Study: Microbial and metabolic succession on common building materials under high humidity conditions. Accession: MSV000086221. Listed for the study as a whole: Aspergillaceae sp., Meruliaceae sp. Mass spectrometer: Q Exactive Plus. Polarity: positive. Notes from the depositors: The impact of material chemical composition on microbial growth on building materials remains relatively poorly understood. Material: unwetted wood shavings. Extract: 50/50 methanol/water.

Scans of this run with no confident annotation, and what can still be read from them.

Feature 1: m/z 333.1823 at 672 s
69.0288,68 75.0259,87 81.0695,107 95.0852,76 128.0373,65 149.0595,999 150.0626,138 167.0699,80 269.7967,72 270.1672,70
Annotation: Tentative composition C18H30KO3+. Another ion of the same compound would help confirm this.
Peak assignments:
  167.0699 = C9H11O3+ (C9H19K lost)
  149.0595 = C9H9O2+ (C9H21KO lost)
  95.0852 = C7H11+
  81.0695 = C6H9+

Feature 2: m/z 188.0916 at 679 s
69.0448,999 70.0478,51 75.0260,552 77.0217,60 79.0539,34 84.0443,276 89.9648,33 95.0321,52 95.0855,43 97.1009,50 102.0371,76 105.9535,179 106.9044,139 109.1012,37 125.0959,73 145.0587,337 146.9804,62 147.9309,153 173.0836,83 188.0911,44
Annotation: By mass alone: 125.0959 C8H13O+, 84.0443 C4H6NO+, 69.0448 C3H5N2+. Commonly read as 84.0443 (glutamate or glutamine fragment), though other structures fit.

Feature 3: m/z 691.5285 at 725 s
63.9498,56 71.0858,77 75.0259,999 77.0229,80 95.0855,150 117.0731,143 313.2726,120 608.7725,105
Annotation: By mass alone: 95.0855 C7H11+, 77.0229 C2H5O3+, 71.0858 C5H11+. Tentative formulas, best first: C37H75N2O7S+ (83% of fragment height).

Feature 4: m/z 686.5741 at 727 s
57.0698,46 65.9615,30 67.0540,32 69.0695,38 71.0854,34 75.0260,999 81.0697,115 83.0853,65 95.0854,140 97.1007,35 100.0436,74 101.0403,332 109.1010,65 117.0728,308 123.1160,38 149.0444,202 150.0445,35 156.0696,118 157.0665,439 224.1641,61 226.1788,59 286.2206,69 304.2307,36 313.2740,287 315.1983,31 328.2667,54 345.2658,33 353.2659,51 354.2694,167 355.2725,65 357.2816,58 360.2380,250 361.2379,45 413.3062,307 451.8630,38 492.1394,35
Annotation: By mass alone: 109.1010 C8H13+, 95.0854 C7H11+, 83.0853 C6H11+, 81.0697 C6H9+.

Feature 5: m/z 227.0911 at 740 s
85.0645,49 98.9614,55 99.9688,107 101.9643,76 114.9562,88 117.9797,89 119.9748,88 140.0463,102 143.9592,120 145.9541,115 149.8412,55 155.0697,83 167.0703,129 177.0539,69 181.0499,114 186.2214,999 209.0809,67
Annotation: Likely formula C11H14O5 ([M+H]+, ion C11H15O5+). Much of the strong signal is not assigned to this ion.

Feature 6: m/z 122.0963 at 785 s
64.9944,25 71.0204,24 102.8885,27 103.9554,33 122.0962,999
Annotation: Ion formula C8H12N+; adduct and structure open.
